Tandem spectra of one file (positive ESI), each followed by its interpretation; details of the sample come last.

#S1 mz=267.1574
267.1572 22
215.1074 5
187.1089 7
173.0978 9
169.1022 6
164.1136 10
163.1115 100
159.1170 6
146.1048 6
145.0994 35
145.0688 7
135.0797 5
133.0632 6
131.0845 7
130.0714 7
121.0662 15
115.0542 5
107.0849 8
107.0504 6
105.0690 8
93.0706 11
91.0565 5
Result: Fragments with one fitting formula: 159.1170 C12H15+, 107.0849 C8H11+. RT 236 s.

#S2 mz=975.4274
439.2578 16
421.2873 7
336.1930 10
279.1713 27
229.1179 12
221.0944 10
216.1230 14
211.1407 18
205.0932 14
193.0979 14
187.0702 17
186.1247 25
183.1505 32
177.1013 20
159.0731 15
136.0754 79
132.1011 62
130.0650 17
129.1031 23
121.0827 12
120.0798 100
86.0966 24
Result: Fragments with one fitting formula: 130.0650 C9H8N+, 129.1031 C6H13N2O+, 86.0966 C5H12N+. Commonly read as 130.0650 (indole methylene), 86.0966 (leucine or isoleucine immonium), though other structures fit. RT 333 s.

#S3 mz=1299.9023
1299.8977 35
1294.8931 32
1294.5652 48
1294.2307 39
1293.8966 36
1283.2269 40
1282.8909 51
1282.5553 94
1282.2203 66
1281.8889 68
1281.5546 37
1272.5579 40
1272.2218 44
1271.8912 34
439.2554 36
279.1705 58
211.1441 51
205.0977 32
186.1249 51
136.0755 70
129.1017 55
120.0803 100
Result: Losses from the precursor: H2O to 1281.8889. Fragments with one fitting formula: 120.0803 C8H10N+. Commonly read as 120.0803 (phenylalanine immonium), though other structures fit. RT 334 s.

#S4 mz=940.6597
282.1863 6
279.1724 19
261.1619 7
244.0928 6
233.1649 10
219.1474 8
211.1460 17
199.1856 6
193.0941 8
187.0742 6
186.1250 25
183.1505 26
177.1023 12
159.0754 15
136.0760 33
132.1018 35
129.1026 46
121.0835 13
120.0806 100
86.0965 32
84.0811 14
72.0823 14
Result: Fragments with one fitting formula: 136.0760 C8H10NO+, 129.1026 C6H13N2O+, 120.0806 C8H10N+, 86.0965 C5H12N+, 84.0811 C5H10N+. Commonly read as 136.0760 (tyrosine immonium), 120.0806 (phenylalanine immonium), 86.0965 (leucine or isoleucine immonium), though other structures fit. RT 336 s.

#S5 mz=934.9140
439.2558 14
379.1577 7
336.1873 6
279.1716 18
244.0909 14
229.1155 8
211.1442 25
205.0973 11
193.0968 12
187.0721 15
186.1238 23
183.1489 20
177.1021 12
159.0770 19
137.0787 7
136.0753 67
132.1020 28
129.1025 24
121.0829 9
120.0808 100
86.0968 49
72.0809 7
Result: Fragments with one fitting formula: 132.1020 C6H14NO2+, 129.1025 C6H13N2O+, 120.0808 C8H10N+, 86.0968 C5H12N+, 72.0809 C4H10N+. Commonly read as 120.0808 (phenylalanine immonium), 86.0968 (leucine or isoleucine immonium), though other structures fit. RT 338 s.

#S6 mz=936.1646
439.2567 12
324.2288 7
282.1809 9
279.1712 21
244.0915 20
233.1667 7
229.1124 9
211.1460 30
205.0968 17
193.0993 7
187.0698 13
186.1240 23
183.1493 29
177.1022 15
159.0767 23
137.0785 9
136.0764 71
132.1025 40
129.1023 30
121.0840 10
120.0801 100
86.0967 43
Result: Fragments with one fitting formula: 159.0767 C6H11N2O3+, 136.0764 C8H10NO+, 132.1025 C6H14NO2+, 129.1023 C6H13N2O+, 120.0801 C8H10N+, 86.0967 C5H12N+. Commonly read as 136.0764 (tyrosine immonium), 120.0801 (phenylalanine immonium), 86.0967 (leucine or isoleucine immonium), though other structures fit. RT 338 s.

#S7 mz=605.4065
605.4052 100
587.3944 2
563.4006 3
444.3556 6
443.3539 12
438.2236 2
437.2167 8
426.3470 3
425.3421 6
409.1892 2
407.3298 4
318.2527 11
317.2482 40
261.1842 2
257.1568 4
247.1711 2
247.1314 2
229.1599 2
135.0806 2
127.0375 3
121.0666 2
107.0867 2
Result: Losses from the precursor: C6H10O5 to 443.3539, C6H12O6 to 425.3421. Fragments with one fitting formula: 135.0806 C9H11O+. RT 438 s.

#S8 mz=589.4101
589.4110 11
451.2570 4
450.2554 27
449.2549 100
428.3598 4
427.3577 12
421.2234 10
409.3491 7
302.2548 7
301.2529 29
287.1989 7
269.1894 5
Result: Best ion formula, uncertain: C35H57O7+. (p = 0.80). RT 454 s.
Fragment ions: m/z 269.1894 C19H25O+; m/z 301.2529 C21H33O+; m/z 421.2234 C23H33O7+; m/z 427.3577 C29H47O2+; m/z 449.2549 C25H37O7+; m/z 589.4110 C35H57O7+ precursor

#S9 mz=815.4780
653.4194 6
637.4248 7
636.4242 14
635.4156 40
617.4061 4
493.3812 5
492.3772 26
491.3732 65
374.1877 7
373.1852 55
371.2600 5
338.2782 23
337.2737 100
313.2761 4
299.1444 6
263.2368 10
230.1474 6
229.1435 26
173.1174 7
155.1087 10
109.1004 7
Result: Losses from the precursor: C6H12O6 to 635.4156, C12H20O10 to 491.3732. Fragments with one fitting formula: 173.1174 C9H17O3+. RT 459 s.

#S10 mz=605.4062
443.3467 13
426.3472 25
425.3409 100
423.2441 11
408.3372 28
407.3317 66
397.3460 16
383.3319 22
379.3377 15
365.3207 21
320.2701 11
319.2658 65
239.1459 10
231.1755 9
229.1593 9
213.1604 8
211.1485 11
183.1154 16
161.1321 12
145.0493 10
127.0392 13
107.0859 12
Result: Best ion formula, uncertain: C35H57O8+. (p = 0.84). RT 462 s.
Fragment ions: m/z 107.0859 C8H11+; m/z 127.0392 C6H7O3+; m/z 145.0493 C6H9O4+; m/z 161.1321 C12H17+; m/z 211.1485 C16H19+; m/z 229.1593 C16H21O+; m/z 231.1755 C16H23O+; m/z 365.3207 C27H41+; m/z 379.3377 C28H43+; m/z 383.3319 C27H43O+; m/z 397.3460 C28H45O+; m/z 407.3317 C29H43O+; m/z 425.3409 C29H45O2+

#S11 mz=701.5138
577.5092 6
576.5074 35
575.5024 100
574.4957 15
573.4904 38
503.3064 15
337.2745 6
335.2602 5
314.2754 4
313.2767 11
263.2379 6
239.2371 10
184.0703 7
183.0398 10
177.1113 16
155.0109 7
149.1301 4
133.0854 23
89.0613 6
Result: Tentatively 1-palmitoyl-2-linoleoyl-glycero-3-phosphoethanol, CCCCCC=CCC=CCCCCCCCC(=O)OC(COC(=O)CCCCCCCCCCCCCCC)COP(=O)(O)OCC or a related isomer (C39H73O8P, [M+H]+). Class: Glycerophospholipids. (p = 0.53). RT 484 s.
Possible structures for C39H73O8P [M+H]+ (probability): 1-palmitoyl-2-linoleoyl-glycero-3-phosphoethanol, CCCCCC=CCC=CCCCCCCCC(=O)OC(COC(=O)CCCCCCCCCCCCCCC)COP(=O)(O)OCC: 0.53; CCCCCC=CCC=CCCCCCCCC(=O)OCC(COP(=O)(O)OCC)OC(=O)CCCCCCCCCCCCCCC: 0.13; CCCCCC=CCC=CCCCCCCCC(=O)OC(COC(=O)C(C)CCCCCCCCCCCCC)COP(=O)(O)OCC: 0.03; not listed: 0.31
Fragment ions: m/z 155.0109 C3H8O5P+; m/z 239.2371 C16H31O+; m/z 263.2379 C18H31O+; m/z 337.2745 C21H37O3+; m/z 573.4904 C37H65O4+; m/z 575.5024 C37H67O4+

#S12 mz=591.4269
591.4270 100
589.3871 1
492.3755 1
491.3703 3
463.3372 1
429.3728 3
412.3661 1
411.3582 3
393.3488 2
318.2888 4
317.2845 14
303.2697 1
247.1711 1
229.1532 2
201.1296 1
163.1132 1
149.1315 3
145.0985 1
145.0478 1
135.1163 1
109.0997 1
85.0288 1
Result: Best ion formula, uncertain: C35H59O7+. A better scan would help confirm this. (p = 0.79). RT 497 s.
Fragment ions: m/z 85.0288 C4H5O2+; m/z 135.1163 C10H15+; m/z 149.1315 C11H17+; m/z 303.2697 C21H35O+; m/z 317.2845 C22H37O+; m/z 429.3728 C29H49O2+; m/z 591.4270 C35H59O7+ precursor

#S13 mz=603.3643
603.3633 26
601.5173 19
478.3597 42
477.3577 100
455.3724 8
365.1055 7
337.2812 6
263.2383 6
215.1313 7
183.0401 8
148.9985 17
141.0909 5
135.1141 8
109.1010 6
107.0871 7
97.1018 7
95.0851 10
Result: Fragments with one fitting formula: 141.0909 C8H13O2+, 109.1010 C8H13+, 97.1018 C7H13+, 95.0851 C7H11+. RT 516 s.

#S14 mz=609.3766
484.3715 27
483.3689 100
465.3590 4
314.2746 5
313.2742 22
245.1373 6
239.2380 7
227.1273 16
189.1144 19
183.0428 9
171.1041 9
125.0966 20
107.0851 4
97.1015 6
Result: Fragments with one fitting formula: 125.0966 C8H13O+, 97.1015 C7H13+. RT 516 s.

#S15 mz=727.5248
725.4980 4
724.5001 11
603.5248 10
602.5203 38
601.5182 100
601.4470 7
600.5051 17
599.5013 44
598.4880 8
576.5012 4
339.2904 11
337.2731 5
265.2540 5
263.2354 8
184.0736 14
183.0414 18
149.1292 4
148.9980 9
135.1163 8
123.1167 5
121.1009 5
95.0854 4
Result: Tentatively CCCCCC=CCC=CCCCCCCCC(=O)OC(COC(=O)CCCCCCCC=CCCCCCCCC)COP(=O)(O)OCC or a related isomer (C41H75O8P, [M+H]+). (p = 0.60). RT 521 s.
Possible structures for C41H75O8P [M+H]+ (probability): CCCCCC=CCC=CCCCCCCCC(=O)OC(COC(=O)CCCCCCCC=CCCCCCCCC)COP(=O)(O)OCC: 0.60; CCCCCC=CCC=CCCCCCCCCCC(=O)OC(COC(=O)CCCCCCCC=CCCCCCC)COP(=O)(O)OCC: 0.04; not listed: 0.36
Fragment ions: m/z 95.0854 C7H11+; m/z 121.1009 C9H13+; m/z 123.1167 C9H15+; m/z 135.1163 C10H15+; m/z 183.0414 C5H12O5P+; m/z 184.0736 C9H12O4+•; m/z 337.2731 C21H37O3+; m/z 339.2904 C21H39O3+; m/z 599.5013 C39H67O4+; m/z 601.5182 C39H69O4+

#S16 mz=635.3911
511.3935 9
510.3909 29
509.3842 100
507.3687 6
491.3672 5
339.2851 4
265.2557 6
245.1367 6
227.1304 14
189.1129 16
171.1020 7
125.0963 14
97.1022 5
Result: Fragments with one fitting formula: 171.1020 C9H15O3+, 125.0963 C8H13O+. RT 522 s.

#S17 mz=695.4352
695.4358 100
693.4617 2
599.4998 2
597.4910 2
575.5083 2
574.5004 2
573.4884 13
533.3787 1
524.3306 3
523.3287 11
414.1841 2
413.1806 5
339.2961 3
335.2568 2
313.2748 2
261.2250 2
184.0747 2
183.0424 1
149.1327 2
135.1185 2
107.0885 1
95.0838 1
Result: Fragments with one fitting formula: 149.1327 C11H17+. RT 523 s.

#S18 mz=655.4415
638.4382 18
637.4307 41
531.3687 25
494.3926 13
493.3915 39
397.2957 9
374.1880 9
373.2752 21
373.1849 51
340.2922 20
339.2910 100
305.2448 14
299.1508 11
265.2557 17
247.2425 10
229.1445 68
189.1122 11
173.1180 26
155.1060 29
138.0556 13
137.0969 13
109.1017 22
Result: Losses from the precursor: H2O to 637.4307. Fragments with one fitting formula: 173.1180 C9H17O3+, 138.0556 C7H8NO2+, 137.0969 C9H13O+, 109.1017 C8H13+. RT 524 s.

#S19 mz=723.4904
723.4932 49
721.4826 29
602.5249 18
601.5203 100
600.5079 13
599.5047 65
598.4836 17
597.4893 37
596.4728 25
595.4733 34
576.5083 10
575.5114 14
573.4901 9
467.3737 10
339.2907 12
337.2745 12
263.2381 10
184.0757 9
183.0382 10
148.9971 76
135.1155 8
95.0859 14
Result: Fragments with one fitting formula: 95.0859 C7H11+. RT 525 s.

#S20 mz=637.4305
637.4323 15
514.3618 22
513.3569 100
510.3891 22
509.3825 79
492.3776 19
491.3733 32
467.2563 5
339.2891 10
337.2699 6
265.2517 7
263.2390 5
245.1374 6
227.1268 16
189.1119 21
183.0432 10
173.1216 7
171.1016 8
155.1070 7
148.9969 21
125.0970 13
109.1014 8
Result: Losses from the precursor: C6H10O4 to 491.3733. Fragments with one fitting formula: 171.1016 C9H15O3+, 155.1070 C9H15O2+, 109.1014 C8H13+. RT 525 s.

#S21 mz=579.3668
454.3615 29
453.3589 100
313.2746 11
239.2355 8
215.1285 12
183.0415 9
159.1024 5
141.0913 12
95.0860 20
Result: Fragments with one fitting formula: 141.0913 C8H13O2+, 95.0860 C7H11+. RT 538 s.

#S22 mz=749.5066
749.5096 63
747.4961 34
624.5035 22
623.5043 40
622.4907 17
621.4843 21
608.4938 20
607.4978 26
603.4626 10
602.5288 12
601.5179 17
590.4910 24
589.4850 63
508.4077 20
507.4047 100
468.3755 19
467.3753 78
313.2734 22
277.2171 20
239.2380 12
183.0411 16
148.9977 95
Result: Best ion formula, uncertain: C41H75NaO8P+. A better scan would help confirm this. (p = 0.76). RT 547 s.
Fragment ions: m/z 148.9977 C2H7NaO4P+; m/z 239.2380 C16H31O+; m/z 277.2171 C18H29O2+; m/z 313.2734 C19H37O3+; m/z 467.3753 C28H51O5+; m/z 602.5288 C39H70O4+•; m/z 608.4938 C37H69O4P+•; m/z 623.5043 C34H72O7P+; m/z 749.5096 C41H75NaO8P+ precursor

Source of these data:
Source given for the study: food metagenome
Acquired on: maXis
Run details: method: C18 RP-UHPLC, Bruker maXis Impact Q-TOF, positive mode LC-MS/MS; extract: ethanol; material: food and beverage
Study: Global Foodomics dataset 3500
